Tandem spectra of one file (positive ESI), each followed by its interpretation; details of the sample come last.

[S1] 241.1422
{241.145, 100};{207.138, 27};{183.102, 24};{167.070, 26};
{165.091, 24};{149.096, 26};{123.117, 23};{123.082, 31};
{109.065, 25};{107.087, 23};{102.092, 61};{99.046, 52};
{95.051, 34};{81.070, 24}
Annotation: Composition C13H21O4+; not identified further. This scan alone may not settle the call. It comes off at 92 s.

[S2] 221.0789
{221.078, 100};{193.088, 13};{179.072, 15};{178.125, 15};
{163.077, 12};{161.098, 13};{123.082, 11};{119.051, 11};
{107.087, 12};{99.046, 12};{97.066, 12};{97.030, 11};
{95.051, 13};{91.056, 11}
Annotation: Tentative composition C10H14NaO4+. This scan alone may not settle the call. Much of the strong signal is not assigned to this ion. It comes off at 81 s.

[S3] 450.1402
{304.090, 21};{303.086, 100} C16H15O6+ (C5H9NO4 lost);{303.053, 5};{285.079, 5};
{193.052, 8};{181.052, 6};{165.057, 6};{163.041, 7};
{152.044, 6};{151.039, 55} C8H7O3+;{147.046, 7};{139.041, 12};
{123.044, 22} C7H7O2+;{85.030, 3}
Annotation: Tentative composition C21H24NO10+. Estimated probability 0.52. It comes off at 91 s.

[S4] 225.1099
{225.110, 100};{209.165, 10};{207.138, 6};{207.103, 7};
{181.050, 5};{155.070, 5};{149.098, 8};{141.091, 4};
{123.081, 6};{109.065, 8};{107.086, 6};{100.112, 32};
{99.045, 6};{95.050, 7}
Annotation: Tentative composition C10H18NaO4+. It comes off at 82 s.

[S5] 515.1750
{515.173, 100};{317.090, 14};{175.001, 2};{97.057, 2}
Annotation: Tentative composition C21H32NaO13+. This scan alone may not settle the call. It comes off at 83 s.

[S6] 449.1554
{304.089, 12};{303.086, 93} C16H15O6+ (C5H10N2O3 lost);{303.054, 4};{285.080, 6};
{193.053, 7};{181.053, 6};{165.057, 6};{151.039, 48} C8H7O3+;
{147.076, 100} C5H11N2O3+;{147.046, 8};{139.039, 10} C7H7O3+;{130.050, 77} C5H8NO3+;
{123.044, 23} C7H7O2+;{84.045, 16} C4H6NO+
Annotation: Likely formula C21H24N2O9 ([M+H]+, ion C21H25N2O9+). Estimated probability 0.88. It comes off at 85 s.
Candidates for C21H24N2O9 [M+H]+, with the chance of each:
0.15 NC(=O)CCC(NCc1c(O)cc(O)c2c1OC(c1ccc(O)c(O)c1)C(O)C2)C(=O)O (in silico)
0.85 something else

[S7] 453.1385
{292.095, 5};{291.086, 26} C15H15O6+ (C6H10O5 lost);{273.079, 4};{207.065, 5} C11H11O4+;
{165.055, 24} C9H9O3+;{163.041, 4};{151.041, 5};{147.044, 13} C9H7O2+;
{140.042, 9};{139.039, 100} C7H7O3+;{127.041, 5};{124.048, 5};
{123.044, 58} C7H7O2+;{85.030, 11}
Annotation: [M+H]+ of C21H24O11; a weak lead is Catechin 7-O-glucopyranoside, OCC1OC(Oc2cc(O)c3c(c2)OC(c2ccc(O)c(O)c2)C(O)C3)C(O)C(O)C1O or something close to it. Class: Flavonoids. Estimated probability 0.50. It comes off at 90 s.
Candidates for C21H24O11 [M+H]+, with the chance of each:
0.50 Catechin 7-O-glucopyranoside, OCC1OC(Oc2cc(O)c3c(c2)OC(c2ccc(O)c(O)c2)C(O)C3)C(O)C(O)C1O
0.17 Catechin-5-O-glucoside, OCC1OC(Oc2cc(O)cc3c2CC(O)C(c2ccc(O)c(O)c2)O3)C(O)C(O)C1O
0.07 Catechin 4'-O-glucopyranoside, OCC1OC(Oc2ccc(C3Oc4cc(O)cc(O)c4CC3O)cc2O)C(O)C(O)C1O
0.05 Catechin 3'-glucoside, OCC1OC(Oc2cc(C3Oc4cc(O)cc(O)c4CC3O)ccc2O)C(O)C(O)C1O
0.21 something else

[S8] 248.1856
{195.105, 15};{185.118, 37} C10H17O3+ (C2H9NO lost);{168.113, 15};{167.107, 100} C10H15O2+ (C2H11NO2 lost);
{149.096, 17} C10H13O+ (C2H13NO3 lost);{124.089, 12};{121.102, 17};{111.082, 16};
{109.066, 12};{107.086, 18} C8H11+ (C4H15NO4 lost);{99.045, 24} C5H7O2+ (C7H19NO2 lost);{95.050, 9};
{85.065, 50} C5H9O+ (C7H17NO3 lost);{81.071, 11}
Annotation: Likely formula C12H22O4 ([M+NH4]+, ion C12H26NO4+). Estimated probability 0.84. It comes off at 84 s.

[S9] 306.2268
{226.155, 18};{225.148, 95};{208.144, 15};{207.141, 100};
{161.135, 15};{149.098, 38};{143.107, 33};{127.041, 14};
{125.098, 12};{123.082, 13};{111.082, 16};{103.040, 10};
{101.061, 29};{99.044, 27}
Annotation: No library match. Formula: undetermined. Fragments with one fitting formula: 143.107 C8H15O2+, 99.044 C5H7O2+. It comes off at 93 s.

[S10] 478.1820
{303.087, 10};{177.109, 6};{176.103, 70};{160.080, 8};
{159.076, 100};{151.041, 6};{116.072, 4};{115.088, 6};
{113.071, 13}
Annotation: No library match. Formula: undetermined. Fragments with one fitting formula: 159.076 C6H11N2O3+, 113.071 C5H9N2O+. It comes off at 79 s.

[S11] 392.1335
{304.089, 24};{303.086, 100} C16H15O6+ (C3H7NO2 lost);{285.075, 5} C16H13O5+ (C3H9NO3 lost);{193.049, 6} C10H9O4+ (C9H13NO4 lost);
{181.049, 8} C9H9O4+;{167.034, 7} C8H7O4+;{165.057, 8};{152.044, 7};
{151.039, 67} C8H7O3+;{150.027, 11};{149.023, 67} C8H5O3+;{147.044, 7} C9H7O2+;
{139.039, 11} C7H7O3+;{123.044, 18} C7H7O2+
Annotation: Likely formula C19H18O8 ([M+NH4]+, ion C19H22NO8+). Estimated probability 0.89. It comes off at 92 s.

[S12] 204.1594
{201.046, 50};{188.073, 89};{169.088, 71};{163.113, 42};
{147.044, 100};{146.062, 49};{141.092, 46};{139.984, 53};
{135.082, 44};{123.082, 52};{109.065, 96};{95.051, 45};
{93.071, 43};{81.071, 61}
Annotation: Tentative composition C10H22NO3+. Much of the strong signal is not assigned to this ion. It comes off at 88 s.

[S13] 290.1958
{259.115, 14};{209.121, 5};{207.065, 8};{167.109, 6};
{165.057, 16};{151.075, 12} C9H11O2+ (C5H17NO3 lost);{151.041, 5};{147.044, 14} C9H7O2+ (C5H21NO3 lost);
{140.043, 7};{139.039, 100} C7H7O3+ (C7H21NO2 lost);{123.044, 53} C7H7O2+ (C7H21NO3 lost);{109.066, 4};
{95.051, 5};{85.066, 4}
Annotation: Tentative composition C14H28NO5+. The call may need more than this one scan. Estimated probability 0.56. It comes off at 82 s.

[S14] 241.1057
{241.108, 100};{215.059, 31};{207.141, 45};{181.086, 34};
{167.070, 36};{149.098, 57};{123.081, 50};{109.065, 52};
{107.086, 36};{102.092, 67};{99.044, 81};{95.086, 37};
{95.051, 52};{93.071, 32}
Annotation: Tentative composition C12H17O5+. It comes off at 91 s.

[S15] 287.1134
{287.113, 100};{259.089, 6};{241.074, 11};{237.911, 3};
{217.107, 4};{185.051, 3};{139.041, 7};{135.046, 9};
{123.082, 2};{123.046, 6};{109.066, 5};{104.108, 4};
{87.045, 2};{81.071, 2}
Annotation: Tentative composition C13H19O7+. This scan alone may not settle the call. It comes off at 82 s.

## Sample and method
Listed for the study as a whole: Homo sapiens, environmental samples
Mass spectrometer: Orbitrap (Q-Exactive)
Study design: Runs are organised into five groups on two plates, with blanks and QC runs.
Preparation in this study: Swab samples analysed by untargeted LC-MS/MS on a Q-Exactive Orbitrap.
Material: swab
